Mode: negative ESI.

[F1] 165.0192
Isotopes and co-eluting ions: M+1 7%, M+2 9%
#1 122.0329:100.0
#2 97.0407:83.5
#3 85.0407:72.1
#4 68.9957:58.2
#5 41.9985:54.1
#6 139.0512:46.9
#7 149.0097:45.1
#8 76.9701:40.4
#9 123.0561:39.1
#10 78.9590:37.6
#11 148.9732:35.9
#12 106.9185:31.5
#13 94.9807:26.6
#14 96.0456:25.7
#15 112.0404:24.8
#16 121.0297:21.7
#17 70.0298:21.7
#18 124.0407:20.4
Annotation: Losses from the precursor: CO2 to 121.0297. Likely formula C8H6O4 ([M-H]-, ion C8H5O4-). Much of the strong signal is not assigned to this ion. It comes off at 0.0 min. Collision energy 30.

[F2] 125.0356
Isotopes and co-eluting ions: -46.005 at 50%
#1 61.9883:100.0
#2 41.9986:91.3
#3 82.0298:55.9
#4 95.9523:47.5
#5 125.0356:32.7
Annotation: Losses from the precursor: HNCO to 82.0298. The ion is C5H5N2O2-. It comes off at 0.0 min. Collision energy 30.

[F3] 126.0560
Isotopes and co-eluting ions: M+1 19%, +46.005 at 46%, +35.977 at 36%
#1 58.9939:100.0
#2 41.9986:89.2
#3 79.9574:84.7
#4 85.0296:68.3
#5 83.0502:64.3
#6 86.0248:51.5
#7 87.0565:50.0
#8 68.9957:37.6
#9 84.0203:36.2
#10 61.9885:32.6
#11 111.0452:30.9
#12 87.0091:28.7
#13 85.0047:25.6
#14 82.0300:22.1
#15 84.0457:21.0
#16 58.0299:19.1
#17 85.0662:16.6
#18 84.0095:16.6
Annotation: Losses from the precursor: C2H2O to 84.0457, C3H6 to 84.0095, HNCO to 83.0502. Fragments: 85.0296 C4H5O2-, 83.0502 C5H7O-, 41.9986 CNO-. Best ion formula, uncertain: C6H8NO2-. It comes off at 0.0 min. Collision energy 30.

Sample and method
MS platform: Thermo Orbitrap Exploris 120
Preparation in this study: Cells scraped in cold 80% methanol, sonicated, dried under nitrogen, reconstituted; HILIC (BEH Amide) negative-mode Orbitrap Exploris 120, m/z 70-1050, MS2 HCD; pooled QC injected every 10 runs.
Run type: pooled QC
Sample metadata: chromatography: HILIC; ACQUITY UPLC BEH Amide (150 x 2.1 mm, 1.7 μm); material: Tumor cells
Data set: Comparative Untargeted Metabolomics of TIGAR-Knockout and Control HT29 CL.16E Cells
